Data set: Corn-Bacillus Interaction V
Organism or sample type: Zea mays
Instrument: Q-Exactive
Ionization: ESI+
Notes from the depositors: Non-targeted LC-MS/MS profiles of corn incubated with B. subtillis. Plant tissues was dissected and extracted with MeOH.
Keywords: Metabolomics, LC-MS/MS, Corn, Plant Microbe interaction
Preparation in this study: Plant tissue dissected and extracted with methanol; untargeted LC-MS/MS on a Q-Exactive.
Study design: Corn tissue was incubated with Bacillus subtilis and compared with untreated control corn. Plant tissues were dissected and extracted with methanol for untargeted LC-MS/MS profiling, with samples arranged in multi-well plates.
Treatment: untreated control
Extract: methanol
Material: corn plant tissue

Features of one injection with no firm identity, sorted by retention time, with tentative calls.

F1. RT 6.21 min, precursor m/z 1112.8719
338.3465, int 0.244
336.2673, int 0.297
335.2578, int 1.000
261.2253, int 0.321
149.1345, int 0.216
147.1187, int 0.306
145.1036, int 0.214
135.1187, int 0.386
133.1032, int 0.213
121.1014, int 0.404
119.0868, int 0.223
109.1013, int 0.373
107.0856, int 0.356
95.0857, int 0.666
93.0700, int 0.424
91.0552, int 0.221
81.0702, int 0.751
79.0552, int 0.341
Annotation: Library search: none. Formula: undetermined. Fragments with one fitting formula: 121.1014 C9H13+, 109.1013 C8H13+, 107.0856 C8H11+, 95.0857 C7H11+, 93.0700 C7H9+, 91.0552 C7H7+, 81.0702 C6H9+, 79.0552 C6H7+. Possible markers: 91.0552 (benzyl or tropylium).

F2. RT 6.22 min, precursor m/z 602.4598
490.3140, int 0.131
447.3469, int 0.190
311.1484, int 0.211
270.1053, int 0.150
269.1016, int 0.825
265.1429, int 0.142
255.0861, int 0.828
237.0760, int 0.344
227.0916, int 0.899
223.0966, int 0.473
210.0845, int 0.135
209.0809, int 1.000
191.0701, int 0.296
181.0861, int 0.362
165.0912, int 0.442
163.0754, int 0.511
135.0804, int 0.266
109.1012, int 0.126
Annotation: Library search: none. Formula: undetermined. Fragments with one fitting formula: 109.1012 C8H13+.

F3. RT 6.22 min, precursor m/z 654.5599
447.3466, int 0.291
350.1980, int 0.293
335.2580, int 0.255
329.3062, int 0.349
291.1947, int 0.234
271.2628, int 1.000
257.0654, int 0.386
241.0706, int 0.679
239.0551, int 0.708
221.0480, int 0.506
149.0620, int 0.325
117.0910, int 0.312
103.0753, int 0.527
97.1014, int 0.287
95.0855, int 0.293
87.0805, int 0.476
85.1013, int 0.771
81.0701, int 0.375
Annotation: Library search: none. Formula: undetermined. Fragments with one fitting formula: 97.1014 C7H13+, 95.0855 C7H11+, 85.1013 C6H13+, 81.0701 C6H9+.

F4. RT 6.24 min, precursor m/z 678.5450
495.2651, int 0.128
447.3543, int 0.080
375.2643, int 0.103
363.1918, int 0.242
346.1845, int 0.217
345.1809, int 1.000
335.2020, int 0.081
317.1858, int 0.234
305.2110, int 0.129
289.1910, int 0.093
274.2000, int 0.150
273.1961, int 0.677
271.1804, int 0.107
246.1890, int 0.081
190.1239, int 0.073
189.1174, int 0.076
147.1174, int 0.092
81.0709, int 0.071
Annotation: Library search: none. Formula: undetermined. Fragments with one fitting formula: 147.1174 C11H15+, 81.0709 C6H9+.

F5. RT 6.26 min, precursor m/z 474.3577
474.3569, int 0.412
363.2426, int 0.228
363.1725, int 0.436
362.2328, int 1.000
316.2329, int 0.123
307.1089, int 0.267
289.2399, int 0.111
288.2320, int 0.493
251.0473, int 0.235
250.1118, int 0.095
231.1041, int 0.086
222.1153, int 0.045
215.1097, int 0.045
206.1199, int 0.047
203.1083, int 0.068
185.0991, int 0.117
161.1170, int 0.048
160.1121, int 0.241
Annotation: Best ion formula, uncertain: C29H48NO4+.
Peak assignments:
  m/z 474.3569 C29H48NO4+ precursor
  m/z 363.2426 C21H33NO4+•
  m/z 362.2328 C21H32NO4+
  m/z 289.2399 C19H31NO+•
  m/z 288.2320 C19H30NO+
  m/z 160.1121 C11H14N+

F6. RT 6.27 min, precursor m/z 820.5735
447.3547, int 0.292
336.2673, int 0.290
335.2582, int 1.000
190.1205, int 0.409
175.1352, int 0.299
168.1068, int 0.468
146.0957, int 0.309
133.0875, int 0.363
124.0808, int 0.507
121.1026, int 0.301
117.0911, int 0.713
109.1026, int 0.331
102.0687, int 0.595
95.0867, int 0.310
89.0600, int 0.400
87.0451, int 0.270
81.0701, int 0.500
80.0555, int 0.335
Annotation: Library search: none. Formula: undetermined. Fragments with one fitting formula: 146.0957 C10H12N+, 89.0600 C4H9O2+, 87.0451 C4H7O2+, 81.0701 C6H9+. Possible markers: 89.0600 (polyethylene glycol unit).

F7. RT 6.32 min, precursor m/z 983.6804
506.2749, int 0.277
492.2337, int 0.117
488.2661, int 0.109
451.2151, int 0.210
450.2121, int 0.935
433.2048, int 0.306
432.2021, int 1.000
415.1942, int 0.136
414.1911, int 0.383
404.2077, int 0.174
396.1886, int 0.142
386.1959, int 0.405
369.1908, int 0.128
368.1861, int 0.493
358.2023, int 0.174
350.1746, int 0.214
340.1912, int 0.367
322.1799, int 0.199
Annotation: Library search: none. Formula: undetermined.

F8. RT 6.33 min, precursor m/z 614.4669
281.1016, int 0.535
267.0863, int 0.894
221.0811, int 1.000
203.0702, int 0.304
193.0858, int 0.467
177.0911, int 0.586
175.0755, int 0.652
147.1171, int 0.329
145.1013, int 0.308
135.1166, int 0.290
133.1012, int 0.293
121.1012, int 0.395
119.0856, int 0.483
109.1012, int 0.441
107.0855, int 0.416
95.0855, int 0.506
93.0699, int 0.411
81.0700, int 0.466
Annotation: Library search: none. Formula: undetermined. Fragments with one fitting formula: 147.1171 C11H15+, 145.1013 C11H13+, 135.1166 C10H15+, 133.1012 C10H13+, 121.1012 C9H13+, 119.0856 C9H11+, 109.1012 C8H13+, 107.0855 C8H11+, 95.0855 C7H11+, 93.0699 C7H9+, 81.0700 C6H9+.

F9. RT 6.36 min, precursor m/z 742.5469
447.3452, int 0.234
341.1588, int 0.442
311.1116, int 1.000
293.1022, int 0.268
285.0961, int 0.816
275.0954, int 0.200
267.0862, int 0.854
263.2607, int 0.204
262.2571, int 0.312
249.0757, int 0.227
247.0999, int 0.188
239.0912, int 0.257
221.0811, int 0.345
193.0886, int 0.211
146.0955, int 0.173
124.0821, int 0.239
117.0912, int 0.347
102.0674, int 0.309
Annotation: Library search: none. Formula: undetermined.

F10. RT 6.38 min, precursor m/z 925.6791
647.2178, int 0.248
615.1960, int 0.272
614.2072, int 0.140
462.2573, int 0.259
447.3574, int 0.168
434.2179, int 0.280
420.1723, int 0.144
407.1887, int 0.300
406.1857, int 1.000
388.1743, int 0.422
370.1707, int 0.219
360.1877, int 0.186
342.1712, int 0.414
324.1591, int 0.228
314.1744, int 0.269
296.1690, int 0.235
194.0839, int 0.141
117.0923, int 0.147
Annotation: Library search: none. Formula: undetermined.

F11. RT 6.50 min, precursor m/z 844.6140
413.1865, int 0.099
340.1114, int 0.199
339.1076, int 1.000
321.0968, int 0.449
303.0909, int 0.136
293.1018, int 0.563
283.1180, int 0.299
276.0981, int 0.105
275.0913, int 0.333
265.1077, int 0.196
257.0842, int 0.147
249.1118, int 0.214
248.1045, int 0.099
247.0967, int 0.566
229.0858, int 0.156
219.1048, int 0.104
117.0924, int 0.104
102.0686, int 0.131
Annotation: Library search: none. Formula: undetermined.

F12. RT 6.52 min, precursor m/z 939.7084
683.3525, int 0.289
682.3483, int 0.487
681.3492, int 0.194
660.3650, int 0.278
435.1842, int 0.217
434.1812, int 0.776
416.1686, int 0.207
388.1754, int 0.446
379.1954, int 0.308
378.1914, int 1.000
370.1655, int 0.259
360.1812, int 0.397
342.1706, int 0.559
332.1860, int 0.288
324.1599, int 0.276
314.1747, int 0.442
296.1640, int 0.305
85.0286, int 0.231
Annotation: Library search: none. Formula: undetermined. Fragments with one fitting formula: 85.0286 C4H5O2+.

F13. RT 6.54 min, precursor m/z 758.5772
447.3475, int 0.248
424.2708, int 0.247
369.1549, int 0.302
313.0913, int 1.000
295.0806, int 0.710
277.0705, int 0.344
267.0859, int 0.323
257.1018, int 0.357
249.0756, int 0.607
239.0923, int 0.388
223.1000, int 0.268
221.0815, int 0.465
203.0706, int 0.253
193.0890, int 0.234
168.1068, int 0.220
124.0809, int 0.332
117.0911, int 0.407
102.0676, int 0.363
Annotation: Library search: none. Formula: undetermined.

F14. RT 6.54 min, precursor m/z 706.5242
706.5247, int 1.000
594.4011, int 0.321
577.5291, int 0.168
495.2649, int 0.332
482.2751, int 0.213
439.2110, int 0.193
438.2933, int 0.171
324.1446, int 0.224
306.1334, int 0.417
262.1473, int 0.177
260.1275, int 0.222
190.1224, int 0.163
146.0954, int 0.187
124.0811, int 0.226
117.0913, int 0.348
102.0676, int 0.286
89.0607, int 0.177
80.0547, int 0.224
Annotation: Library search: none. Formula: undetermined. Fragments with one fitting formula: 89.0607 C4H9O2+. Possible markers: 89.0607 (polyethylene glycol unit).

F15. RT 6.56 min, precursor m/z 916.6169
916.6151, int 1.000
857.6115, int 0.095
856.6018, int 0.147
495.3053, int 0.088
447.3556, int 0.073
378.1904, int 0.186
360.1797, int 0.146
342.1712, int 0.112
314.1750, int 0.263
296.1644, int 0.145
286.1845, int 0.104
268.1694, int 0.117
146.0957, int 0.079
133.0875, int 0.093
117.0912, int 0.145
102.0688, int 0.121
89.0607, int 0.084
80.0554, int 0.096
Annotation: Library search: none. Formula: undetermined. Fragments with one fitting formula: 146.0957 C10H12N+, 89.0607 C4H9O2+. Possible markers: 89.0607 (polyethylene glycol unit).

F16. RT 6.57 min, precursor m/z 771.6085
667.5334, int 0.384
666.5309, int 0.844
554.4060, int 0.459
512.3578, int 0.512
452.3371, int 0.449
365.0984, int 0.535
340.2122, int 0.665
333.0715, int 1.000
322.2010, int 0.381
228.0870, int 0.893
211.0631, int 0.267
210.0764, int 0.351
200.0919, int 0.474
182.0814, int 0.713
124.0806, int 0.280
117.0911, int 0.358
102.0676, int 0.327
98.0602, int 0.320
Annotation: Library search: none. Formula: undetermined.

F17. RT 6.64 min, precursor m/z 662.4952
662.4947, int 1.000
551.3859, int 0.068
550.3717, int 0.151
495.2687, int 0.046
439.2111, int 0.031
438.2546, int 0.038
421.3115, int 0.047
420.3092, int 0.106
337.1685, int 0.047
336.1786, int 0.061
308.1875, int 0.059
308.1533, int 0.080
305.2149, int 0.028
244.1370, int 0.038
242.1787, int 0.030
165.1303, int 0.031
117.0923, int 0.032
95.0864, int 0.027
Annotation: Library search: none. Formula: undetermined. Fragments with one fitting formula: 95.0864 C7H11+.

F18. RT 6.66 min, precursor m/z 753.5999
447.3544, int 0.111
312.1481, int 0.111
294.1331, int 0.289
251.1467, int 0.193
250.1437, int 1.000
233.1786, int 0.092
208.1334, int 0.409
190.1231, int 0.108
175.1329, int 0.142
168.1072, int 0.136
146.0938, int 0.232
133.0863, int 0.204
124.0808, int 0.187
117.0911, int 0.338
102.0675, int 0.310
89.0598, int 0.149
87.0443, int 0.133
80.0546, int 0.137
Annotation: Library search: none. Formula: undetermined. Fragments with one fitting formula: 89.0598 C4H9O2+, 87.0443 C4H7O2+.

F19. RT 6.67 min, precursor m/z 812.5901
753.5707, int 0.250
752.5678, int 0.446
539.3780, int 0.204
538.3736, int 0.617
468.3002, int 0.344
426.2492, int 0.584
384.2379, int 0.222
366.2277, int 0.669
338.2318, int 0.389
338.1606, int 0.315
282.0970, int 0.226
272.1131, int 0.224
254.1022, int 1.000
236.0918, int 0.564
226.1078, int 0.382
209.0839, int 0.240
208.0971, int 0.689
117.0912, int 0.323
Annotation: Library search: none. Formula: undetermined. Precursor loses C2H4O2 to 752.5678.

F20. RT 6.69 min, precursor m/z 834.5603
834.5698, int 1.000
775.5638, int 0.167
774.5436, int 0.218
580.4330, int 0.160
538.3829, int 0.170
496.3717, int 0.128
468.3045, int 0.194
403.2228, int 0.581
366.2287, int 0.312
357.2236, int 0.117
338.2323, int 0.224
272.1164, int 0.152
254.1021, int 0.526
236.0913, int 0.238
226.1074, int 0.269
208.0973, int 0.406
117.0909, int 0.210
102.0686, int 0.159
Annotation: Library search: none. Formula: undetermined.

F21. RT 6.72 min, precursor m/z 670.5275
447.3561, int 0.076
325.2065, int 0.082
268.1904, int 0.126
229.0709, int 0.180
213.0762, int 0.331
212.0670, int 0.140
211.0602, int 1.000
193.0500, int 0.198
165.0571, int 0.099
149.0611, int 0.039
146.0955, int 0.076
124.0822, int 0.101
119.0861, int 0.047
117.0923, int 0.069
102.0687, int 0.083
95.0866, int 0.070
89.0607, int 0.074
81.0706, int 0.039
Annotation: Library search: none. Formula: undetermined. Fragments with one fitting formula: 95.0866 C7H11+, 89.0607 C4H9O2+.

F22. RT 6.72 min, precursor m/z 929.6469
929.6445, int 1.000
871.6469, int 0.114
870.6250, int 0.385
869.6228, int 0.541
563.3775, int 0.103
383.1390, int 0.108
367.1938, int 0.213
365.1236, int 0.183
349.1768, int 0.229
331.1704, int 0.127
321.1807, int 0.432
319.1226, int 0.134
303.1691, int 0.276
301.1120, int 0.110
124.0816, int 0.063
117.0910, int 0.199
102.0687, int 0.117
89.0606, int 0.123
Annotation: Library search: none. Formula: undetermined. Precursor loses C2H4O2 to 869.6228. Fragments with one fitting formula: 89.0606 C4H9O2+. Possible markers: 89.0606 (polyethylene glycol unit).

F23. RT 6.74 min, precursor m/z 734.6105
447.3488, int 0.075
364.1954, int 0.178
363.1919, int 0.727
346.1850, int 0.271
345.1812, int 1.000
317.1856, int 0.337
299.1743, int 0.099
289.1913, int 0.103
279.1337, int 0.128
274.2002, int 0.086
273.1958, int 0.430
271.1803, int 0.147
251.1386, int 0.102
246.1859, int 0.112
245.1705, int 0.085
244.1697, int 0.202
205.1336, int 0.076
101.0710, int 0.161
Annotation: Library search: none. Formula: undetermined. Fragments with one fitting formula: 101.0710 C4H9N2O+.

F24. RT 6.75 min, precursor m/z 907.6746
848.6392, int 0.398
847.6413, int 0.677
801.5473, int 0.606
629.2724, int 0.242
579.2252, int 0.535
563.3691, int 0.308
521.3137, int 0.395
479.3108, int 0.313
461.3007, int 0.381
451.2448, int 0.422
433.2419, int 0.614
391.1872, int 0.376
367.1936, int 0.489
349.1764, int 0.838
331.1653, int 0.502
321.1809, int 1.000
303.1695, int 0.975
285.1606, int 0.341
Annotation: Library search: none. Formula: undetermined.

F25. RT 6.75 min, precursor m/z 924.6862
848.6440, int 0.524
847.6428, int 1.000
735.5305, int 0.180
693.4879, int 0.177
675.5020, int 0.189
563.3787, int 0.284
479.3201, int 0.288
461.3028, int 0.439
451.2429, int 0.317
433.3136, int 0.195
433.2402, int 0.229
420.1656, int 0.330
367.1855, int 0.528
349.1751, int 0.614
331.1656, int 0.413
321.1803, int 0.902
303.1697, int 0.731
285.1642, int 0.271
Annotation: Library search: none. Formula: undetermined.
